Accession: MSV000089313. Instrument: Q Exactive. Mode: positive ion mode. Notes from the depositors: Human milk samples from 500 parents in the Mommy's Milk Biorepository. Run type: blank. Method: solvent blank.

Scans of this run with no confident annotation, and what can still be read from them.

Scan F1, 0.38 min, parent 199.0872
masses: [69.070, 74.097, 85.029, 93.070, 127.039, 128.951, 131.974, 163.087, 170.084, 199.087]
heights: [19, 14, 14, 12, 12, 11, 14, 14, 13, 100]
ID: Small ions: 93.070 C7H9+, 69.070 C5H9+.

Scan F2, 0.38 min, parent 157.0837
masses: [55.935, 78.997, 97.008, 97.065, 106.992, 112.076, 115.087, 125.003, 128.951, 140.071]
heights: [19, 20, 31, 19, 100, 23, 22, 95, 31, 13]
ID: Small ions: 115.087 C5H11N2O+.

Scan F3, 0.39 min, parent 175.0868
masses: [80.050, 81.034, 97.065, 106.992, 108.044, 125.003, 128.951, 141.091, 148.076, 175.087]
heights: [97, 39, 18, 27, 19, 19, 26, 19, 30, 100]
ann: ["C5H6N+ (loss of C5H5NO)", "C5H5O+ (loss of C5H6N2)", "C6H9O+ (loss of C4H2N2)", null, "C6H6NO+ (loss of C4H5N)", null, null, null, "C9H10NO+ (loss of HCN)", "C10H11N2O+ precursor"]
ID: Ion formula probably C10H11N2O+. Confidence 0.81.

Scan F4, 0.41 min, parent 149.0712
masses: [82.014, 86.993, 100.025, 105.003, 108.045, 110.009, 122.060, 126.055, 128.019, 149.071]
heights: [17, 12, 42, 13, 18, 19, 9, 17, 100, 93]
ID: The ion is C8H9N2O+. A better scan would help confirm this. Some main peaks are unassigned, so the spectrum may be mixed.

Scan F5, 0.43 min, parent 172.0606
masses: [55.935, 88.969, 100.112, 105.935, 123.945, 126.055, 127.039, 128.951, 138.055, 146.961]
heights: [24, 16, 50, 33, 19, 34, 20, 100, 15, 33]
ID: The ion is C7H10NO4+. A better scan would help confirm this. Some main peaks are unassigned, so the spectrum may be mixed.

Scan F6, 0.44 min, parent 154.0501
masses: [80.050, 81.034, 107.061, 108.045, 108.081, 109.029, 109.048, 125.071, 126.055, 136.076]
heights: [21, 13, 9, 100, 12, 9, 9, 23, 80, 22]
ann: ["C5H6N+ (loss of C2H2O3)", "C5H5O+ (loss of C2H3NO2)", null, "C6H6NO+ (loss of CH2O2)", null, "C6H5O2+ (loss of CH3NO)", null, null, "C6H8NO2+ (loss of CO)", null]
ID: Likely formula C7H7NO3 ([M+H]+, ion C7H8NO3+). Confidence 0.81.

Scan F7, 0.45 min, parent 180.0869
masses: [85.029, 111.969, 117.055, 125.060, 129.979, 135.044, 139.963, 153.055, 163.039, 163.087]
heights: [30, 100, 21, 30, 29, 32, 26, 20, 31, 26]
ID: Ion formula probably C6H14NO5+. Some main peaks are unassigned, so the spectrum may be mixed.

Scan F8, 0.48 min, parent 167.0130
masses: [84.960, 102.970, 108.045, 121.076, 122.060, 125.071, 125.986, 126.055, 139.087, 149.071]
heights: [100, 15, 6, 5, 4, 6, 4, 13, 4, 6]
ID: Probably not a sample metabolite as such: calcium adduct ion, CaC5H7N2O2+. Confidence 0.65.
